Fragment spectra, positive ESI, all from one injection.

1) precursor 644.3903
strong (>30%): 503.398 [C31H53NO4+•]
medium (5-30%): 627.303
weak (<5%): 341.356 601.539 626.299
Tentatively the lipid PE 28:4;O (C33H58NO9P, [M+H]+). A better scan would help confirm this. RT 24.0 min.

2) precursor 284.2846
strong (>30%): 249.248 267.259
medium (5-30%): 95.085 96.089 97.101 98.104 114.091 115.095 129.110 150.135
Precursor loses NH3 to 267.259, H2O + NH3 to 249.248. RT 24.6 min.

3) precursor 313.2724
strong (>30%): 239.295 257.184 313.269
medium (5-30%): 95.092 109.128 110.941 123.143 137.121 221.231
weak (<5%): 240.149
The ion is C19H37O3+. A better scan would help confirm this. RT 24.6 min.

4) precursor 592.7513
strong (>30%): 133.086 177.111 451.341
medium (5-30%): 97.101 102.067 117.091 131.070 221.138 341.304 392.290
Low-mass fragments fit 133.086 C6H13O3+, 97.101 C7H13+. Often a marker: 133.086 (polyethylene glycol unit); isomers are possible. RT 24.8 min.

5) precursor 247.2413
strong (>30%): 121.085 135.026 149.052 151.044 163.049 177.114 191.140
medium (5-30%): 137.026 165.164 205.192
The ion is C18H31+. A better scan would help confirm this. Some main peaks are unassigned, so the spectrum may be mixed. RT 25.0 min.

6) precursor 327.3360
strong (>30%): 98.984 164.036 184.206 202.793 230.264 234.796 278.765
The ion is C20H43N2O+. A better scan would help confirm this. RT 25.5 min.

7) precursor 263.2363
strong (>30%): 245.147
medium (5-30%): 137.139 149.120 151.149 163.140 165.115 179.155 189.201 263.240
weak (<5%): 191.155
The ion is C18H31O+. A better scan would help confirm this. Some main peaks are unassigned, so the spectrum may be mixed. RT 25.7 min.

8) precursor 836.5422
strong (>30%): 184.073 [C5H15NO4P+]
medium (5-30%): 207.999 301.211 341.304 [C21H41O3+] 629.411 651.387 [C35H58NO8P+•] 651.533 695.488 749.371 749.495
Likely the lipid PS 40:6 (C46H78NO10P, [M+H]+). RT 25.9 min.

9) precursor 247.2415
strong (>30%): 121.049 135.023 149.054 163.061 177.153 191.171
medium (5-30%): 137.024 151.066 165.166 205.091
The ion is C18H31+. A better scan would help confirm this. Some main peaks are unassigned, so the spectrum may be mixed. RT 26.0 min.

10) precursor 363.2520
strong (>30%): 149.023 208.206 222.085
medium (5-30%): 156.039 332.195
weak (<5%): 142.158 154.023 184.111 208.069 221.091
The ion is C22H35O4+. A better scan would help confirm this. RT 26.1 min.

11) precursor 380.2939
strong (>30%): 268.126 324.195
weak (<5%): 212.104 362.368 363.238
The ion is C26H38NO+. A better scan would help confirm this. RT 26.3 min.

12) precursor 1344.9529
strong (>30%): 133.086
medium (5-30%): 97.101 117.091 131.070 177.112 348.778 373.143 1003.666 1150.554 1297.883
Low-mass fragments fit 133.086 C6H13O3+, 117.091 C6H13O2+, 97.101 C7H13+. Often a marker: 133.086 (polyethylene glycol unit); isomers are possible. RT 26.4 min.

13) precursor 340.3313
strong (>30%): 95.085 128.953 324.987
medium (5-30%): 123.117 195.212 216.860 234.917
Low-mass fragments fit 123.117 C9H15+, 95.085 C7H11+. RT 26.5 min.

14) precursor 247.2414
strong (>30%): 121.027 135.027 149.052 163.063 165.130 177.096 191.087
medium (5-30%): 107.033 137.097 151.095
The ion is C18H31+. A better scan would help confirm this. Some main peaks are unassigned, so the spectrum may be mixed. RT 27.1 min.

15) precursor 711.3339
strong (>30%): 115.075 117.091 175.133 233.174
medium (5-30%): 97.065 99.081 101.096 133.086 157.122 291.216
Low-mass fragments fit 157.122 C9H17O2+, 133.086 C6H13O3+, 117.091 C6H13O2+, 115.075 C6H11O2+, 101.096 C6H13O+, 99.081 C6H11O+, 97.065 C6H9O+. Often a marker: 133.086 (polyethylene glycol unit); isomers are possible. RT 27.2 min.

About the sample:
Source: Mus musculus
MS platform: LTQ Orbitrap Velos
Time: 1 days
Extract: MPLEx chloroform/methanol, lipid phase
Method: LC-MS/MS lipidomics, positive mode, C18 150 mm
Treatment: wild-type West Nile virus
Material: brain cortex
Strain: C57BL/6J
Study: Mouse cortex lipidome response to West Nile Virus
